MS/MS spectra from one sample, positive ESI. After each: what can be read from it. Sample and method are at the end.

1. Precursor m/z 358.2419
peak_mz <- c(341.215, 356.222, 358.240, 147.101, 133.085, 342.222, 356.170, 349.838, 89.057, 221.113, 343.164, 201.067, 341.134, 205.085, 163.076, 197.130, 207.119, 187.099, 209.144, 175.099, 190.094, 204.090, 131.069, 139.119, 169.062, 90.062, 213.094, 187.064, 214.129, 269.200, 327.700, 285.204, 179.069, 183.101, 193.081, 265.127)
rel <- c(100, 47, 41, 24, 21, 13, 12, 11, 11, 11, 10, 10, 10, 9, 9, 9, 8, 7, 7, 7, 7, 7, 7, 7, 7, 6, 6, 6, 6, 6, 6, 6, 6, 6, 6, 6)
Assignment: Ion formula probably C15H36NO8+. A better scan would help confirm this. Elutes at 3.7 min.
Assigned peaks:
- 358.240 C15H36NO8+ precursor
- 341.215 C15H33O8+ loss of NH3
- 183.101 C10H15O3+ loss of C5H21NO5
- 179.069 C10H11O3+ loss of C5H25NO5
- 147.101 C7H15O3+
- 133.085 C6H13O3+
- 131.069 C6H11O3+
Structure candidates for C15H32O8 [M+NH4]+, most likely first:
- 24% COCCOCCOCCOCCOCCOCCOCCO
- 13% OCCCOCCOCCOCCOCCOCCOCCO
- 63% other

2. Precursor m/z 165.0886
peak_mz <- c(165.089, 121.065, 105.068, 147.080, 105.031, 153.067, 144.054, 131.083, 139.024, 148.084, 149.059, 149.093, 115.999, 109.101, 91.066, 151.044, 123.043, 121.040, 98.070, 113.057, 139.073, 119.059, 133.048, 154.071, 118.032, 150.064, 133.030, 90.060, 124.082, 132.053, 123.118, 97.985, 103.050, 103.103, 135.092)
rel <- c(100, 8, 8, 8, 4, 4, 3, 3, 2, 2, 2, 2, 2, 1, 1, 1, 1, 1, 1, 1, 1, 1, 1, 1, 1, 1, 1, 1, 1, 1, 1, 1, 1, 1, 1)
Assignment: Neutral losses: C2H4O2 to 105.068. Small ions: 119.059 C7H7N2+, 103.050 C3H7N2O2+, 98.070 C4H8N3+. No confident formula. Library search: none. Elutes at 3.7 min.

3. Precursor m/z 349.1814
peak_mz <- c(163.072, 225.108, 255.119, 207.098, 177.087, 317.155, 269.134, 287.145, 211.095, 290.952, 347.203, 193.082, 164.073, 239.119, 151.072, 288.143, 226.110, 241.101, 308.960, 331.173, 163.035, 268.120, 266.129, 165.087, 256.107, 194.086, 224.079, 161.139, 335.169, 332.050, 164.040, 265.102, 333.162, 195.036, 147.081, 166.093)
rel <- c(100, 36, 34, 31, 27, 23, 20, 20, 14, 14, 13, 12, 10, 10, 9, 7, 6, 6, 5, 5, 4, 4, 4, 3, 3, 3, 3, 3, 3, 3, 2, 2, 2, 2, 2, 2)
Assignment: Tentatively COCN(CO)c1nc(N(CO)CO)nc(N(COC)COC)n1 or a related isomer (C12H24N6O6, [M+H]+). Class: Organonitrogen compounds. Elutes at 3.7 min.
Assigned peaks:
- 317.155 C11H21N6O5+ loss of CH4O
- 287.145 C10H19N6O4+ loss of C2H6O2
- 269.134 C10H17N6O3+ loss of C2H8O3
- 255.119 C9H15N6O3+ loss of C3H10O3
- 207.098 C10H13N3O2+•
- 193.082 C9H11N3O2+•
- 177.087 C7H9N6+ loss of C5H16O6
- 163.072 C6H7N6+ loss of C6H18O6
Structure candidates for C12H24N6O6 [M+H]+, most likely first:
- 30% COCN(CO)c1nc(N(CO)COC)nc(N(CO)COC)n1
- 26% COCN(CO)c1nc(N(CO)CO)nc(N(COC)COC)n1
- 44% other

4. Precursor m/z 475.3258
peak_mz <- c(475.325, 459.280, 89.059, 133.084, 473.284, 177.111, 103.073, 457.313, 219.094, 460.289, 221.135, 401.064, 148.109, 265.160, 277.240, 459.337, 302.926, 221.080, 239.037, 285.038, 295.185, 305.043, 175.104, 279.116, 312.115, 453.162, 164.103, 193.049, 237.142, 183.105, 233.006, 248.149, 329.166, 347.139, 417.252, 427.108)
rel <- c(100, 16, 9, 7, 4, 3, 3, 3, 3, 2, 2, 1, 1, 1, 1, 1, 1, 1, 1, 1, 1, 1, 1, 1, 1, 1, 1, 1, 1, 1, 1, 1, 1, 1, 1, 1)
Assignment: Neutral losses: H2O to 457.313. Small ions: 89.059 C4H9O2+. Often a marker: 89.059 (polyethylene glycol unit); isomers are possible. No confident formula. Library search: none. Elutes at 3.7 min.

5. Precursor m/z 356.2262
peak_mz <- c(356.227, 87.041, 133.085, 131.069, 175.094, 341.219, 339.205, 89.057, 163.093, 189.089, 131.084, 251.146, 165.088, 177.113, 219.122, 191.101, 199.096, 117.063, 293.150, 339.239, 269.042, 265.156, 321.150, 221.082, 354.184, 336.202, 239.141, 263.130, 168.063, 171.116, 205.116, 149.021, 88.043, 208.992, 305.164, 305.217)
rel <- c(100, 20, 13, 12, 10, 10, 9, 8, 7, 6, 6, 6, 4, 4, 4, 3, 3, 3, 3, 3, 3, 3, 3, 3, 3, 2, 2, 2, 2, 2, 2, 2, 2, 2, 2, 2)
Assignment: Small ions: 131.084 C10H11+, 131.069 C6H11O3+. No confident formula. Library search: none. Elutes at 3.7 min.

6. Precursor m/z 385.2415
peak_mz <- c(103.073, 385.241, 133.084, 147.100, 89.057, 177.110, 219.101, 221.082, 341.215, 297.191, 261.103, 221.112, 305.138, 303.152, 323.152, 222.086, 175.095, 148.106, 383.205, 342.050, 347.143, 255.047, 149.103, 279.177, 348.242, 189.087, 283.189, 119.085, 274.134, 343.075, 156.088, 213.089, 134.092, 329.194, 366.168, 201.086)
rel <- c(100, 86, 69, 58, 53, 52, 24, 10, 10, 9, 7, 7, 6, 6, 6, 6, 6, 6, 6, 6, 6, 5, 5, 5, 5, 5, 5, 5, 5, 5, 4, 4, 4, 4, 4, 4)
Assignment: Ion formula probably C17H37O9+. Much of the strong signal is not assigned to this ion. Elutes at 3.8 min.

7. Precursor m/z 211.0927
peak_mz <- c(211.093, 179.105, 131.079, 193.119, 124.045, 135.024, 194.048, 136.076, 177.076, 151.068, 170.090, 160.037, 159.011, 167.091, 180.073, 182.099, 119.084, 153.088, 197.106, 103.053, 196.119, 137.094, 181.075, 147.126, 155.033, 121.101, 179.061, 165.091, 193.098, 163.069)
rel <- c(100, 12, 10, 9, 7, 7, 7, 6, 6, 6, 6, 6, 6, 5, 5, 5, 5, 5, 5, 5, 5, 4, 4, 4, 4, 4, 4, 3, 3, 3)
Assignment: No confident formula. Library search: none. Elutes at 3.8 min.

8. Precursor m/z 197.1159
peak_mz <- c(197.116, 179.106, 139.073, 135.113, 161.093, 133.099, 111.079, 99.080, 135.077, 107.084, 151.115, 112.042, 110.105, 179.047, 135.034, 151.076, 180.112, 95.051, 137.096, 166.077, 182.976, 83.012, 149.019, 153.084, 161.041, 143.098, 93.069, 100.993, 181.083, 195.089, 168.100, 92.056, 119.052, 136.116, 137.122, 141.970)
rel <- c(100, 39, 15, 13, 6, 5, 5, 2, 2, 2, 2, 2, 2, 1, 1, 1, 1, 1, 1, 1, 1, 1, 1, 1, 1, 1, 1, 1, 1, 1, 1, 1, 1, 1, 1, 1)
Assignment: Neutral losses: H2O to 179.106, 2 H2O to 161.093, CH2O2 + H2O to 133.099. Small ions: 99.080 C6H11O+. No confident formula. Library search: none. Elutes at 3.8 min.

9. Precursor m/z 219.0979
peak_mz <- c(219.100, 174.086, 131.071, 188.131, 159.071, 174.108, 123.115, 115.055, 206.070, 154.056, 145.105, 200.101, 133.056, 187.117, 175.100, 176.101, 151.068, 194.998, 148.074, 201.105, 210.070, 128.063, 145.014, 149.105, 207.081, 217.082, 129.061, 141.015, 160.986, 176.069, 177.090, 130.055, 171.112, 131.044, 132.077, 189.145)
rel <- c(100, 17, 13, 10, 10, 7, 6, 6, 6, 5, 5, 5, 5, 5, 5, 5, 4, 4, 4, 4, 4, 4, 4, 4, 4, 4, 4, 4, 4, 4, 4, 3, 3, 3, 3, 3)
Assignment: Small ions: 171.112 C8H15N2O2+. No confident formula. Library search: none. Elutes at 3.8 min.

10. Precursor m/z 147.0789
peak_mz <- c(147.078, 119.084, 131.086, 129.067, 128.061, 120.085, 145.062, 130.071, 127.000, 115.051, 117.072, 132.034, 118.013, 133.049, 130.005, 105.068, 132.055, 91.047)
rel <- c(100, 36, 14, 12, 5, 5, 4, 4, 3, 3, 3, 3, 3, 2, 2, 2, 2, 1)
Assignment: Neutral losses: H2O to 129.067, CO to 119.084. No confident formula. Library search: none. Elutes at 3.8 min.

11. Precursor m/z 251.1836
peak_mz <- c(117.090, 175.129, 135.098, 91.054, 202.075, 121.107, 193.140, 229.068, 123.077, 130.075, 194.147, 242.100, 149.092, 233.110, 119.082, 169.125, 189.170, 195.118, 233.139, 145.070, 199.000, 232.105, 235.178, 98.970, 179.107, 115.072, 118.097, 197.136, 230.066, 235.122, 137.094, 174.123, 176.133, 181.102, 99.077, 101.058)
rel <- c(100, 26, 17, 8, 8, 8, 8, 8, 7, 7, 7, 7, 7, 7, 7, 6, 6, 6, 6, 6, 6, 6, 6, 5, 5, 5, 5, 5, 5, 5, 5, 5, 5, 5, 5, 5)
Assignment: Small ions: 118.097 C4H12N3O+, 117.090 C6H13O2+, 91.054 C7H7+. No confident formula. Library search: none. Elutes at 3.8 min.

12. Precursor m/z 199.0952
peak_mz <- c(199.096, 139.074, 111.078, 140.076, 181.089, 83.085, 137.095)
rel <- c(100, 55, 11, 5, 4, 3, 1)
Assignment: C10H15O4+; most likely C10H14O4 as [M+H]+. No structure assigned. A better scan would help confirm this. Elutes at 3.8 min.
Assigned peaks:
- 199.096 C10H15O4+ precursor
- 139.074 C8H11O2+ loss of C2H4O2
- 83.085 C6H11+ loss of C4H4O4
Structure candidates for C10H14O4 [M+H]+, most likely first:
- 7% 3,4-diacetylhexane-2,5-dione, CC(=O)C(C(C)=O)C(C(C)=O)C(C)=O
- 4% 2,6-dimethylocta-2,4-dienedioic acid, CC(=CC=CC(C)CC(=O)O)C(=O)O
- 89% other

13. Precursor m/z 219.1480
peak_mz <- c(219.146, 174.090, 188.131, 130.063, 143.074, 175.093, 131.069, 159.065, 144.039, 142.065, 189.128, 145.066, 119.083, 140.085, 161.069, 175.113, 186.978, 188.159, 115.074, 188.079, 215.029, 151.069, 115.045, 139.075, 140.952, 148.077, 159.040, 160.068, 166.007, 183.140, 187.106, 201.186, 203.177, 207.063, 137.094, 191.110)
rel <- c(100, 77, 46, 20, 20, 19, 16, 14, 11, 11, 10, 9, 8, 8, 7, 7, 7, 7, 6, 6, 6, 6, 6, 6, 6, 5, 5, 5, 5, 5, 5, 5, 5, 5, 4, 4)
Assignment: Composition C13H19N2O+; not identified further. A better scan would help confirm this. Elutes at 3.8 min.

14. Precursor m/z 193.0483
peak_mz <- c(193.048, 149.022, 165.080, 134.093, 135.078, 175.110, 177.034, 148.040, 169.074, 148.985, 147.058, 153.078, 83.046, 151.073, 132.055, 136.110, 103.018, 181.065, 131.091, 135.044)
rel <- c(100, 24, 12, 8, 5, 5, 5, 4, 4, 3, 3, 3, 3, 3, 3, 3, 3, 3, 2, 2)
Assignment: Small ions: 132.055 C7H6N3+. No confident formula. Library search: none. Elutes at 3.8 min.

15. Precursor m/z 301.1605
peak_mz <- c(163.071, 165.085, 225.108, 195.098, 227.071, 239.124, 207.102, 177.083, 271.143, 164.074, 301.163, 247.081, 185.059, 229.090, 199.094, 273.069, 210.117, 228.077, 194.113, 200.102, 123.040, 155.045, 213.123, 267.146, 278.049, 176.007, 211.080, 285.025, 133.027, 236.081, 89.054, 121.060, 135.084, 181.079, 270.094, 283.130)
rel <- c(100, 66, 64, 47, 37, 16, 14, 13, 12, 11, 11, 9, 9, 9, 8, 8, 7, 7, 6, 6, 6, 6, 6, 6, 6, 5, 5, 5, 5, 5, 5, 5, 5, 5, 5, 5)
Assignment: Ion formula probably C11H21N6O4+. Elutes at 3.9 min.
Assigned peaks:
- 301.163 C11H21N6O4+ precursor
- 239.124 C9H15N6O2+ loss of C2H6O2
- 225.108 C8H13N6O2+ loss of C3H8O2
- 200.102 C8H14N3O3+ loss of C3H7N3O
- 195.098 C7H11N6O+ loss of C4H10O3
- 194.113 C6H16N3O4+ loss of C5H5N3
- 155.045 C6H7N2O3+ loss of C5H14N4O
- 121.060 C3H9N2O3+ loss of C8H12N4O

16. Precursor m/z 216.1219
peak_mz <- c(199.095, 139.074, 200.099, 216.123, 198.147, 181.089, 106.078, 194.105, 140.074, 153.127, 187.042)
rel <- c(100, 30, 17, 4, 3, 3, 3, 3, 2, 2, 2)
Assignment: Ion formula probably C10H18NO4+. A better scan would help confirm this. Elutes at 3.9 min.
Assigned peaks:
- 216.123 C10H18NO4+ precursor
- 199.095 C10H15O4+ loss of NH3
- 139.074 C8H11O2+ loss of C2H7NO2

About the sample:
Species named by the depositors: Sediment community
Instrument: maXis
Material: sediment extract
Extract: ethyl acetate
Method: maXis
Title: Standards and Controls Relating to Belizean Sediment Metabolome Analysis
